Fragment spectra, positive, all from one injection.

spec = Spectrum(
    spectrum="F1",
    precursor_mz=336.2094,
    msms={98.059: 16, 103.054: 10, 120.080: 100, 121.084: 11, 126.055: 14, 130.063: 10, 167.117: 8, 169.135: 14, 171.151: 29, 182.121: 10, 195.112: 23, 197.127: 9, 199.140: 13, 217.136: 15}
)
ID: Small ions: 126.055 C6H8NO2+, 120.080 C8H10N+, 103.054 C8H7+. Possible markers: 120.080 (phenylalanine immonium). Eluted at 296 s.

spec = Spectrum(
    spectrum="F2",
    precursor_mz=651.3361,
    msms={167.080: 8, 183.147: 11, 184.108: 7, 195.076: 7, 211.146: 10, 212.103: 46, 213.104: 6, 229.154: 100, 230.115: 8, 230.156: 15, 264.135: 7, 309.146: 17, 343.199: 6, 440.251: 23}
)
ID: Ion C30H47N6O10+, likely [M+H]+ of C30H46N6O10; structure open. This scan alone may not settle the call. (p = 0.88). Eluted at 289 s.
Assigned peaks: 343.199 C20H27N2O3+ | 230.115 C14H16NO2+ | 229.154 C11H21N2O3+ | 212.103 C9H14N3O3+ | 211.146 C16H19+ | 195.076 C9H11N2O3+ | 184.108 C8H14N3O2+ | 183.147 C10H19N2O+ | 167.080 C8H11N2O2+

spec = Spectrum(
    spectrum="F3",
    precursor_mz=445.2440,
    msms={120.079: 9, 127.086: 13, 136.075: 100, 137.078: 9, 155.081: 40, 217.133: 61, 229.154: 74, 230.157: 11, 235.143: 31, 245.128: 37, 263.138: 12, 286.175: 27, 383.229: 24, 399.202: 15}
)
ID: Neutral losses: C2H6O to 399.202. Candidate ion formulas, none certain: C23H33N4O5+ 0.14. Eluted at 297 s.

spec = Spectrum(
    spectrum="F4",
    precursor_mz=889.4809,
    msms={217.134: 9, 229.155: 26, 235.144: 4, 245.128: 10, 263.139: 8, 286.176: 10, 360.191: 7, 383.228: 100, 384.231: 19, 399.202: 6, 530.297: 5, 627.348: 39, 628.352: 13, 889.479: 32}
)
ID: [M+H]+ of C46H64N8O10; a weak lead is CCC(C)C(NC(=O)C1CCCN1C(=O)CNC(=O)C1CCCN1C(=O)C(Cc1ccccc1)NC(=O)C1CCCN1C(=O)C(Cc1ccc(O)cc1)NC(=O)C(N)C(C)C)C(=O)O or something close to it. Likely class: Carboxylic acids and derivatives. (p = 0.51). Eluted at 297 s.
Possible structures for C46H64N8O10 [M+H]+ (probability): CCC(C)C(NC(=O)C1CCCN1C(=O)CNC(=O)C1CCCN1C(=O)C(Cc1ccccc1)NC(=O)C1CCCN1C(=O)C(Cc1ccc(O)cc1)NC(=O)C(N)C(C)C)C(=O)O: 38% | other: 62%
Assigned peaks: 889.479 precursor | 263.139 C14H19N2O3+ | 245.128 C14H17N2O2+ | 229.155 C11H21N2O3+ | 217.134 C13H17N2O+

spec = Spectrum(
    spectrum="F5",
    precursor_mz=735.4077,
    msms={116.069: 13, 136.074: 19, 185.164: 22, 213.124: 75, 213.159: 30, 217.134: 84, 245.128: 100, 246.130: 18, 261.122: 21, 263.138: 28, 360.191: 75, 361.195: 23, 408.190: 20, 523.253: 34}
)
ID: [M+H]+ of C39H54N6O8; a weak lead is CC(C)CC(N)C(=O)NC(C(=O)NC(Cc1ccc(O)cc1)C(=O)N1CCCC1C(=O)NC(Cc1ccccc1)C(=O)N1CCCC1C(=O)O)C(C)C or something close to it. Likely class: Polypeptides. (p = 0.52). Eluted at 289 s.
Possible structures for C39H54N6O8 [M+H]+ (probability): CC(C)CC(N)C(=O)NC(C(=O)NC(Cc1ccc(O)cc1)C(=O)N1CCCC1C(=O)NC(Cc1ccccc1)C(=O)N1CCCC1C(=O)O)C(C)C: 38% | CCC(C)C(NC(=O)C(N)C(C)C)C(=O)NC(Cc1ccc(O)cc1)C(=O)N1CCCC1C(=O)NC(Cc1ccccc1)C(=O)N1CCCC1C(=O)O (in silico): 3% | other: 59%
Assigned peaks: 523.253 C28H35N4O6+ | 408.190 C23H26N3O4+ | 263.138 C14H19N2O3+ | 261.122 C14H17N2O3+ | 245.128 C14H17N2O2+ | 217.134 C13H17N2O+ | 213.159 C11H21N2O2+ | 213.124 C10H17N2O3+ | 185.164 C10H21N2O+ | 136.074 C8H10NO+ | 116.069 C5H10NO2+

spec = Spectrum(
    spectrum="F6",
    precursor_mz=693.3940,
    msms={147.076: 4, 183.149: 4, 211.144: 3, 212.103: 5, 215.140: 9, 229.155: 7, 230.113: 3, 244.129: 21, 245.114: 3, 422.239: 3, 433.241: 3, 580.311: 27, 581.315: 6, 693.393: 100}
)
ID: [M+Na]+ of C35H54N6O7; a weak lead is CC(C)CC(NC(=O)C(Cc1ccccc1)NC(=O)C1CCCN1C(=O)C1CCCN1C(=O)C(NC(=O)C(N)C(C)C)C(C)C)C(=O)O or something close to it. Likely class: Polypeptides. This ion alone may not settle the call. (p = 0.51). Eluted at 293 s.
Assigned peaks: 693.393 precursor | 183.149 C10H19N2O+ | 147.076 C5H11N2O3+

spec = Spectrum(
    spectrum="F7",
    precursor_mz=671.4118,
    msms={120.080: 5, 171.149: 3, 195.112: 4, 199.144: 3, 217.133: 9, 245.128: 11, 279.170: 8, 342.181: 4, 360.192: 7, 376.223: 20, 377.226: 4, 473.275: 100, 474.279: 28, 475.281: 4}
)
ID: [M+H]+ of C35H54N6O7; a weak lead is CC(C)CC(NC(=O)C(Cc1ccccc1)NC(=O)C1CCCN1C(=O)C1CCCN1C(=O)C(NC(=O)C(N)C(C)C)C(C)C)C(=O)O or something close to it. Likely class: Polypeptides. (p = 0.58). Eluted at 292 s.
Possible structures for C35H54N6O7 [M+H]+ (probability): CC(C)CC(NC(=O)C(Cc1ccccc1)NC(=O)C1CCCN1C(=O)C1CCCN1C(=O)C(NC(=O)C(N)C(C)C)C(C)C)C(=O)O: 58% | CCC(C)C(NC(=O)C(Cc1ccccc1)NC(=O)C1CCCN1C(=O)C1CCCN1C(=O)C(NC(=O)C(N)C(C)C)C(C)C)C(=O)O (in silico): 5% | other: 37%
Assigned peaks: 473.275 C25H37N4O5+ | 279.170 C15H23N2O3+ | 245.128 C14H17N2O2+ | 217.133 C13H17N2O+ | 120.080 C8H10N+

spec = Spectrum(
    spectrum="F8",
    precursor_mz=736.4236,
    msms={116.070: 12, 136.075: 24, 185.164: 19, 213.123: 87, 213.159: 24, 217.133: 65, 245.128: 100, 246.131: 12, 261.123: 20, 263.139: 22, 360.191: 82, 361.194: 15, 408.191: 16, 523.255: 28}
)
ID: Small ions: 116.070 C5H10NO2+. Eluted at 288 s.

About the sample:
Species: Staphylococcus aureus
Instrument: impact
Study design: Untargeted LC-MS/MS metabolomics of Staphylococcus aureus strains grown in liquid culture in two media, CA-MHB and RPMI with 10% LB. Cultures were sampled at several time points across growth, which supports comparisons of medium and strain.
Sample metadata: method: positive polarity, MS2; time: 3.0 h; strain: LAC; medium: CA-MHB
Data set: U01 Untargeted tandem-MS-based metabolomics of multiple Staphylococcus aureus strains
Tags: staphylococcus aureus, Tandem-MS, MS/MS, Untargeted
Repository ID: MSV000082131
